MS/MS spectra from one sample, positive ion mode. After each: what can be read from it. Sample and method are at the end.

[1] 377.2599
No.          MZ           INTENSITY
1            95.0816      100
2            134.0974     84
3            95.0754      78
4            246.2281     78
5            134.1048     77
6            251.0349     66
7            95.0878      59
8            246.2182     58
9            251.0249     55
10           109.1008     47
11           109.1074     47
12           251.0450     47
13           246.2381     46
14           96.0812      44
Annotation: Tentative composition C25H33N2O+. Much of the strong signal is not assigned to this ion. Elutes at 10.4 min.

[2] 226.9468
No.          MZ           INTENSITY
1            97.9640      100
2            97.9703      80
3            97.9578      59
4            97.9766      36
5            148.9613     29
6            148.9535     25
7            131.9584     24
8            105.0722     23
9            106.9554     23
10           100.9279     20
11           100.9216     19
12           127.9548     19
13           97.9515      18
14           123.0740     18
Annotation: Likely inorganic or metal-containing ion. Elutes at 0.3 min.

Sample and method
Organism listed for the study: Fungi
Acquired on: micrOTOF
Preparation in this study: Crude extracts of fungal pure cultures analysed by UPLC-HR-ESI-MS/MS on a micrOTOF instrument.
Method: UPLC-HR-ESI-MS/MS micrOTOF
Setting: root endosphere of plants, Europe
Material: crude extract of pure culture
Title: Metabolomics-based chemotaxonomy of root endophytic fungi - UPLC-HR-ESI-MS/MS dataset
